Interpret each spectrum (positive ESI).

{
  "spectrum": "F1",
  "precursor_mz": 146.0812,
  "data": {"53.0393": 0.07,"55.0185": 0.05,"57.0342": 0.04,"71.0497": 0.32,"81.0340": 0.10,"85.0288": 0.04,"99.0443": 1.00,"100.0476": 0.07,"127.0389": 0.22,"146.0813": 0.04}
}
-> Best ion formula, uncertain: C6H12NO3+. Eluted at 7.2 min.
Annotated peaks: m/z 53.0393 C4H5+ (C2H7NO3 lost); m/z 55.0185 C3H3O+ (C3H9NO2 lost); m/z 57.0342 C3H5O+ (C3H7NO2 lost); m/z 71.0497 C4H7O+ (C2H5NO2 lost); m/z 81.0340 C5H5O+ (CH7NO2 lost); m/z 85.0288 C4H5O2+ (C2H7NO lost); m/z 99.0443 C5H7O2+ (CH5NO lost); m/z 146.0813 C6H12NO3+ (precursor)

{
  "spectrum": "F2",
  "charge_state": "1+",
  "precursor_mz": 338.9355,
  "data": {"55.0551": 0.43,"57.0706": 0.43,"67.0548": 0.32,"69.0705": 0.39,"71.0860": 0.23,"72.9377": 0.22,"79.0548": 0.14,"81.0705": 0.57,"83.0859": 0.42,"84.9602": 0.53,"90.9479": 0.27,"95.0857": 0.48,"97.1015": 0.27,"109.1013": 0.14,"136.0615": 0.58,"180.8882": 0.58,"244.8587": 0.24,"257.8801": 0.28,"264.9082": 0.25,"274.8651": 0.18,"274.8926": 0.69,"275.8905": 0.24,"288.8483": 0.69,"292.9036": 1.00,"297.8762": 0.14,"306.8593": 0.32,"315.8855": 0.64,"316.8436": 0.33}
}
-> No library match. Formula: undetermined. Fragments with one fitting formula: 109.1013 C8H13+, 97.1015 C7H13+, 95.0857 C7H11+, 83.0859 C6H11+, 81.0705 C6H9+, 79.0548 C6H7+, 71.0860 C5H11+, 69.0705 C5H9+, 67.0548 C5H7+, 57.0706 C4H9+, 55.0551 C4H7+. Eluted at 6.3 min.

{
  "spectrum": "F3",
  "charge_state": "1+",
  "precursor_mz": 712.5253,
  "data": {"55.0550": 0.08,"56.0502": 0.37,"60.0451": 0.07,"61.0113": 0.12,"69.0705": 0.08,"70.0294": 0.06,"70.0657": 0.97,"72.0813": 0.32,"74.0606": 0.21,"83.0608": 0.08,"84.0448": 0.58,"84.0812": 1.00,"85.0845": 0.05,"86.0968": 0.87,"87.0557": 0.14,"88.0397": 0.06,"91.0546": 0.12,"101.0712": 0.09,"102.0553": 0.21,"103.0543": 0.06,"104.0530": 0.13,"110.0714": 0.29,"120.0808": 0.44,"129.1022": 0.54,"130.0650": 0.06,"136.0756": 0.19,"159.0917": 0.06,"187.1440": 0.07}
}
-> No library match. Ranked ion formulas (unconfirmed): C42H70N3O6+ (93% of fragment height). Fragments with one fitting formula: 159.0917 C10H11N2+, 130.0650 C9H8N+, 120.0808 C8H10N+, 110.0714 C5H8N3+, 103.0543 C8H7+, 102.0553 C4H8NO2+, 101.0712 C4H9N2O+, 91.0546 C7H7+, 88.0397 C3H6NO2+, 87.0557 C3H7N2O+, 86.0968 C5H12N+, 84.0812 C5H10N+, 84.0448 C4H6NO+, 83.0608 C4H7N2+, 74.0606 C3H8NO+, 72.0813 C4H10N+, 70.0657 C4H8N+, 70.0294 C3H4NO+, 69.0705 C5H9+, 60.0451 C2H6NO+, 56.0502 C3H6N+, 55.0550 C4H7+. Often a marker: 120.0808 (phenylalanine immonium), 110.0714 (histidine immonium), 86.0968 (leucine or isoleucine immonium); isomers are possible. Eluted at 6.0 min.

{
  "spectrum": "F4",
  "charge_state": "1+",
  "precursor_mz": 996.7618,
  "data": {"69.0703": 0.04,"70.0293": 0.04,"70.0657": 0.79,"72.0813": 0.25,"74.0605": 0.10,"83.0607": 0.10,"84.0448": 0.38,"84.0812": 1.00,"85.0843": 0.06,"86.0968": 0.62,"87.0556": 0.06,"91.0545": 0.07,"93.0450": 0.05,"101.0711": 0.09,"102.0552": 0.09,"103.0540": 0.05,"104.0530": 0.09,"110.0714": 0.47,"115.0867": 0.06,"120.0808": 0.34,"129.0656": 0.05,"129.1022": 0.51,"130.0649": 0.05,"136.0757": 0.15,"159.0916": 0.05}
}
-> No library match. Formula: undetermined. Fragments with one fitting formula: 130.0649 C9H8N+, 120.0808 C8H10N+, 115.0867 C5H11N2O+, 110.0714 C5H8N3+, 102.0552 C4H8NO2+, 101.0711 C4H9N2O+, 93.0450 C5H5N2+, 91.0545 C7H7+, 87.0556 C3H7N2O+, 86.0968 C5H12N+, 84.0812 C5H10N+, 84.0448 C4H6NO+, 83.0607 C4H7N2+, 74.0605 C3H8NO+, 72.0813 C4H10N+, 70.0657 C4H8N+. Often a marker: 120.0808 (phenylalanine immonium), 110.0714 (histidine immonium), 86.0968 (leucine or isoleucine immonium); isomers are possible. Eluted at 6.1 min.

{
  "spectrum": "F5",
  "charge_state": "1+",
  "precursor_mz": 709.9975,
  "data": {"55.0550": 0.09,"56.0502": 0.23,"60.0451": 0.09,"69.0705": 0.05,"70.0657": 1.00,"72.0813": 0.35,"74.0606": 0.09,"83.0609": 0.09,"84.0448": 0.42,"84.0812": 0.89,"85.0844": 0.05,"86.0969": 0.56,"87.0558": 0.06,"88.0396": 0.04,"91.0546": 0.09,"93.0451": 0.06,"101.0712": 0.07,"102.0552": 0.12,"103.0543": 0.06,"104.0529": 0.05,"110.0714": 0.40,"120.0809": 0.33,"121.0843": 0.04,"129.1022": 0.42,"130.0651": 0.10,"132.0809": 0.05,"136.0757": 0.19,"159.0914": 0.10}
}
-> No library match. Formula: undetermined. Fragments with one fitting formula: 159.0914 C10H11N2+, 132.0809 C9H10N+, 130.0651 C9H8N+, 120.0809 C8H10N+, 110.0714 C5H8N3+, 103.0543 C8H7+, 102.0552 C4H8NO2+, 101.0712 C4H9N2O+, 93.0451 C5H5N2+, 91.0546 C7H7+, 87.0558 C3H7N2O+, 86.0969 C5H12N+, 84.0812 C5H10N+, 84.0448 C4H6NO+, 83.0609 C4H7N2+, 74.0606 C3H8NO+, 72.0813 C4H10N+, 70.0657 C4H8N+, 69.0705 C5H9+, 60.0451 C2H6NO+, 56.0502 C3H6N+, 55.0550 C4H7+. Often a marker: 120.0809 (phenylalanine immonium), 110.0714 (histidine immonium), 86.0969 (leucine or isoleucine immonium); isomers are possible. Eluted at 6.0 min.

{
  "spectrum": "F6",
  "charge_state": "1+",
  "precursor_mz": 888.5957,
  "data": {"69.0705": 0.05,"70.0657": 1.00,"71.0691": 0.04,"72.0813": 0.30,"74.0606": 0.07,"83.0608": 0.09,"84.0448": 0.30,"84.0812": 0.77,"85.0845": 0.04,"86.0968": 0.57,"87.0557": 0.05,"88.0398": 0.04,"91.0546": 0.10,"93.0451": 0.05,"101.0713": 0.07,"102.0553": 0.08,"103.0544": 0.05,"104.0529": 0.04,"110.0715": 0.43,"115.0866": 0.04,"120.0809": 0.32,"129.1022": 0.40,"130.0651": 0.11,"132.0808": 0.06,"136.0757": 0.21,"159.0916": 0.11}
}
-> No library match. Formula: undetermined. Fragments with one fitting formula: 159.0916 C10H11N2+, 132.0808 C9H10N+, 130.0651 C9H8N+, 120.0809 C8H10N+, 110.0715 C5H8N3+, 102.0553 C4H8NO2+, 101.0713 C4H9N2O+, 93.0451 C5H5N2+, 91.0546 C7H7+, 87.0557 C3H7N2O+, 86.0968 C5H12N+, 84.0812 C5H10N+, 84.0448 C4H6NO+, 83.0608 C4H7N2+, 74.0606 C3H8NO+, 72.0813 C4H10N+, 70.0657 C4H8N+. Often a marker: 120.0809 (phenylalanine immonium), 110.0715 (histidine immonium), 86.0968 (leucine or isoleucine immonium); isomers are possible. Eluted at 6.0 min.

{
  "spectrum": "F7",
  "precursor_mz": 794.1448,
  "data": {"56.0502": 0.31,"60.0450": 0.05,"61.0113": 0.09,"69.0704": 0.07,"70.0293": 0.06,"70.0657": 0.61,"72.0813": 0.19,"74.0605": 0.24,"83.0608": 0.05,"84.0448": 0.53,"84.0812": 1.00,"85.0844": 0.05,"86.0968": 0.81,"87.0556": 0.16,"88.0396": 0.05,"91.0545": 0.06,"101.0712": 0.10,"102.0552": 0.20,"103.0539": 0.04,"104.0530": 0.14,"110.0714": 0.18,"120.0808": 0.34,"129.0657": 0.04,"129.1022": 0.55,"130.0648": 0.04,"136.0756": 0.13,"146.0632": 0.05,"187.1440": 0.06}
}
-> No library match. Formula: undetermined. Fragments with one fitting formula: 120.0808 C8H10N+, 110.0714 C5H8N3+, 102.0552 C4H8NO2+, 101.0712 C4H9N2O+, 91.0545 C7H7+, 88.0396 C3H6NO2+, 87.0556 C3H7N2O+, 86.0968 C5H12N+, 84.0812 C5H10N+, 84.0448 C4H6NO+, 83.0608 C4H7N2+, 74.0605 C3H8NO+, 72.0813 C4H10N+, 70.0657 C4H8N+, 70.0293 C3H4NO+, 69.0704 C5H9+, 60.0450 C2H6NO+, 56.0502 C3H6N+. Often a marker: 120.0808 (phenylalanine immonium), 110.0714 (histidine immonium), 86.0968 (leucine or isoleucine immonium); isomers are possible. Eluted at 6.1 min.

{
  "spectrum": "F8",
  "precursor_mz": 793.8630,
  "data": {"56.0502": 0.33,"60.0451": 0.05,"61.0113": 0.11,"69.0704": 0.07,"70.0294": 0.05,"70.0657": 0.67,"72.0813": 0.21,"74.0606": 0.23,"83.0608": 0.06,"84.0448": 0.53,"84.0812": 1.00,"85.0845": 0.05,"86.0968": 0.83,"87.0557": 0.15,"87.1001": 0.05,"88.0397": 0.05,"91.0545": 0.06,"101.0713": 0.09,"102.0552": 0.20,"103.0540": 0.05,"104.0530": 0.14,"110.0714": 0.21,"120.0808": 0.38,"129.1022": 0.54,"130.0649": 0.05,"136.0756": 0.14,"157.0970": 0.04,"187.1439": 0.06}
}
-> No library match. Formula: undetermined. Fragments with one fitting formula: 120.0808 C8H10N+, 110.0714 C5H8N3+, 103.0540 C8H7+, 102.0552 C4H8NO2+, 101.0713 C4H9N2O+, 91.0545 C7H7+, 88.0397 C3H6NO2+, 87.0557 C3H7N2O+, 86.0968 C5H12N+, 84.0812 C5H10N+, 84.0448 C4H6NO+, 83.0608 C4H7N2+, 74.0606 C3H8NO+, 72.0813 C4H10N+, 70.0657 C4H8N+, 69.0704 C5H9+, 60.0451 C2H6NO+, 56.0502 C3H6N+. Often a marker: 120.0808 (phenylalanine immonium), 110.0714 (histidine immonium), 86.0968 (leucine or isoleucine immonium); isomers are possible. Eluted at 6.1 min.

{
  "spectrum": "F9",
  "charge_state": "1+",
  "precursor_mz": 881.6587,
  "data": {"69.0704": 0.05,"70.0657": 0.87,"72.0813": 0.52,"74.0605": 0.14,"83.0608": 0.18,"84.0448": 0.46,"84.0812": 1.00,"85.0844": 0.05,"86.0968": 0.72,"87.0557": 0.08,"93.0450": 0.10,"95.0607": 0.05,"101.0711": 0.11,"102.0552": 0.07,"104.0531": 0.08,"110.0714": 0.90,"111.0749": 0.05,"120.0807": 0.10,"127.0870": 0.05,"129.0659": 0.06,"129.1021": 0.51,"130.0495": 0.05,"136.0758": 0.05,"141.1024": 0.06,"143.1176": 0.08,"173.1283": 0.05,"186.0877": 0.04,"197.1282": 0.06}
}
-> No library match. Formula: undetermined. Fragments with one fitting formula: 129.0659 C5H9N2O2+, 120.0807 C8H10N+, 110.0714 C5H8N3+, 102.0552 C4H8NO2+, 101.0711 C4H9N2O+, 93.0450 C5H5N2+, 87.0557 C3H7N2O+, 86.0968 C5H12N+, 84.0812 C5H10N+, 84.0448 C4H6NO+, 83.0608 C4H7N2+, 74.0605 C3H8NO+, 72.0813 C4H10N+, 70.0657 C4H8N+, 69.0704 C5H9+. Often a marker: 110.0714 (histidine immonium), 86.0968 (leucine or isoleucine immonium), 84.0812 (lysine or pipecolate immonium); isomers are possible. Eluted at 6.2 min.

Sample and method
Species: Mus musculus
Acquired on: Q Exactive Plus
Time: 17 days after infection
Material: liver
Method: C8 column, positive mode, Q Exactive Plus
Treatment: infected, benznidazole
Health: acute Chagas disease
Strain: C3H/HeJ
Project: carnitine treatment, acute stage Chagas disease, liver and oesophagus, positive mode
